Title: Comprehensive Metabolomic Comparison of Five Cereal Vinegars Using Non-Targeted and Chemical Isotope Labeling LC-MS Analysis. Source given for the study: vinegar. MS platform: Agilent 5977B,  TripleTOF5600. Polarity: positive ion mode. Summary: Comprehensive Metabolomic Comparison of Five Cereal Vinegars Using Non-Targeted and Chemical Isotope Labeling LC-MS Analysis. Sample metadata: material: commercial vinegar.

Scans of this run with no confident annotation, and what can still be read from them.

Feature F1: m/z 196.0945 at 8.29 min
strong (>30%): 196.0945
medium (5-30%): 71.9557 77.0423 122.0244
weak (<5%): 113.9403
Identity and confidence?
Ion formula C8H15NNaO3+; adduct and structure open. This ion alone may not settle the call.

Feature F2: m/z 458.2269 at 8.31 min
strong (>30%): 86.0981 136.0752 [C8H10NO+] 249.1525 [C18H19N+•] 249.1609 [C14H21N2O2+]
medium (5-30%): 72.0845 130.0458 165.0504 [C4H9N2O5+] 177.0555 [C10H9O3+] 197.1253 203.0832 [C11H11N2O2+] 209.0945 [C13H11N3+•] 211.0793 272.1646 [C17H22NO2+] 277.1322 [C15H19NO4+•] 386.1537 440.2108 440.2412 458.2308 [C24H32N3O6+ precursor]
What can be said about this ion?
Best ion formula, uncertain: C24H32N3O6+.
Candidates for C24H31N3O6 [M+H]+, with the chance of each: Tyr-Leu-Tyr, CC(C)CC(NC(=O)C(N)Cc1ccc(O)cc1)C(=O)NC(Cc1ccc(O)cc1)C(=O)O: 0.18; Leu-Tyr-Tyr, CC(C)CC(N)C(=O)NC(Cc1ccc(O)cc1)C(=O)NC(Cc1ccc(O)cc1)C(=O)O: 0.09; Tyr-Ile-Tyr, CCC(C)C(NC(=O)C(N)Cc1ccc(O)cc1)C(=O)NC(Cc1ccc(O)cc1)C(=O)O: 0.07; Tyr-Tyr-Leu, CC(C)CC(NC(=O)C(Cc1ccc(O)cc1)NC(=O)C(N)Cc1ccc(O)cc1)C(=O)O: 0.05; Ile-Tyr-Tyr, CCC(C)C(N)C(=O)NC(Cc1ccc(O)cc1)C(=O)NC(Cc1ccc(O)cc1)C(=O)O: 0.05; not listed: 0.56

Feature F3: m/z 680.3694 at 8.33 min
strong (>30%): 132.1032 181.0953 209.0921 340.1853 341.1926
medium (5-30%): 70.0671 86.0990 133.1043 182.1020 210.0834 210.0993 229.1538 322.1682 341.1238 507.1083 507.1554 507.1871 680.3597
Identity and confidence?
Ion formula C32H51N6O10+; adduct and structure open. What was isolated is the M+1 isotope of that ion.

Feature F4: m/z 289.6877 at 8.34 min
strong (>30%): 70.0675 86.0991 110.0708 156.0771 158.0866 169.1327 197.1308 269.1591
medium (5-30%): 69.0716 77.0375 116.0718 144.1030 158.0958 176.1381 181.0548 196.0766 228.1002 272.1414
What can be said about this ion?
No annotation.

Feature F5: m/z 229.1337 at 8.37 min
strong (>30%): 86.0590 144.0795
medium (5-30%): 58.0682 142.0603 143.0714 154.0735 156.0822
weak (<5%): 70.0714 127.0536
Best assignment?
Fragments with one fitting formula: 156.0822 C11H10N+.

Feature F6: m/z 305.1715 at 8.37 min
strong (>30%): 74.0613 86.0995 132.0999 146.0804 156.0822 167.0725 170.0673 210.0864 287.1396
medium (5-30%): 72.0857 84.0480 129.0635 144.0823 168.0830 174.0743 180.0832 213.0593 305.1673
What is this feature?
Fragments with one fitting formula: 156.0822 C11H10N+, 144.0823 C10H10N+, 74.0613 C3H8NO+.

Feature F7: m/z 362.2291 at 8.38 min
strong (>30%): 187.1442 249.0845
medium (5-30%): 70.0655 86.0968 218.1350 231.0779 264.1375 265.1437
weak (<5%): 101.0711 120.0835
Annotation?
Fragments with one fitting formula: 86.0968 C5H12N+, 70.0655 C4H8N+.

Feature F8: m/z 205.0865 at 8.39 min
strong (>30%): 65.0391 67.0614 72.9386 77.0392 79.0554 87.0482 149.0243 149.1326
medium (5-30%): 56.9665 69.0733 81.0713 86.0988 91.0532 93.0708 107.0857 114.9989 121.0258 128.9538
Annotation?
Best ion formula, uncertain: C12H13O3+.

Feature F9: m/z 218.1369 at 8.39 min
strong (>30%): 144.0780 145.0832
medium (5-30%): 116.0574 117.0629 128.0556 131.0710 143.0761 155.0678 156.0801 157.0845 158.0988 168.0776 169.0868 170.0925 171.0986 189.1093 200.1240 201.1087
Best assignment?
Ion formula C13H17N2O+; adduct and structure open. What was isolated is the M+1 isotope of that ion.

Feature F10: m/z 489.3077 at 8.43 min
strong (>30%): 158.0958 [C11H12N+] 170.0944 187.1213 303.1902 [C14H27N2O5+]
medium (5-30%): 70.0674 72.0826 86.0983 144.0806 [C10H10N+] 155.0708 [C8H11O3+] 185.1660 [C10H21N2O+] 201.1210 204.1204 211.1406 [C6H19N4O4+] 245.1117 279.1408
weak (<5%): 129.0774 [C4H9N4O+] 143.0753 168.0780 [C7H10N3O2+]
Best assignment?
Best ion formula, uncertain: C26H41N4O5+.

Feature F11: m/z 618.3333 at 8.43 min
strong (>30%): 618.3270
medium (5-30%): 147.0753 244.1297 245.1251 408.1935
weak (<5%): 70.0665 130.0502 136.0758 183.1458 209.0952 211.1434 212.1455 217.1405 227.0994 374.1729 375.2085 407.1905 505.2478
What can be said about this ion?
Likely formula C30H44N6O8 ([M+H]+, ion C30H45N6O8+). Likely class: Polypeptides. What was isolated is the M+1 isotope of that ion.

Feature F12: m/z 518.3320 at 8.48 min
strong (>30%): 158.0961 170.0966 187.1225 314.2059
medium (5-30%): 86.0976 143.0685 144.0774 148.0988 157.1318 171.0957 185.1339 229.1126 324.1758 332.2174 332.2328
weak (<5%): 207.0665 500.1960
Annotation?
Fragments with one fitting formula: 170.0966 C12H12N+, 86.0976 C5H12N+.

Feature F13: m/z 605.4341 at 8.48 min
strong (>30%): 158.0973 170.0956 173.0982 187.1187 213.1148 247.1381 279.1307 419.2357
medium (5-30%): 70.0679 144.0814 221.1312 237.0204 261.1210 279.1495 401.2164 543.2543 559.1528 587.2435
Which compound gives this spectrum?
Fragments with one fitting formula: 158.0973 C11H12N+, 144.0814 C10H10N+.

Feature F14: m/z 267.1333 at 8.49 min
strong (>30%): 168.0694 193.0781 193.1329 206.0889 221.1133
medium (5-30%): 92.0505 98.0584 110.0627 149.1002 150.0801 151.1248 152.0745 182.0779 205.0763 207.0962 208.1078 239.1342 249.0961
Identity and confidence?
Losses from the precursor: C2H2O3 to 193.1329. Fragments with one fitting formula: 92.0505 C6H6N+.

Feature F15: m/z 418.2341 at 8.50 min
strong (>30%): 158.0981 170.0977 [C12H12N+] 187.1234 [C12H15N2+]
medium (5-30%): 86.0978 [C5H12N+] 128.0701 130.0916 143.0727 143.0863 [C11H11+] 144.0825 155.0734 168.0798 197.1107 243.1390
weak (<5%): 130.0684 259.1266
What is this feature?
Likely formula C23H27N7O ([M+H]+, ion C23H28N7O+).
Candidates for C23H27N7O [M+H]+, with the chance of each: CN=CC(=CN)c1cccc(C(C)NC(=O)c2ncnc3nc(C4CCCC4)[nH]c23)c1: 0.13; CN=CC(=CN)c1cc(C)cc(CNC(=O)c2ncnc3nc(C4CCCC4)[nH]c23)c1: 0.08; not listed: 0.79
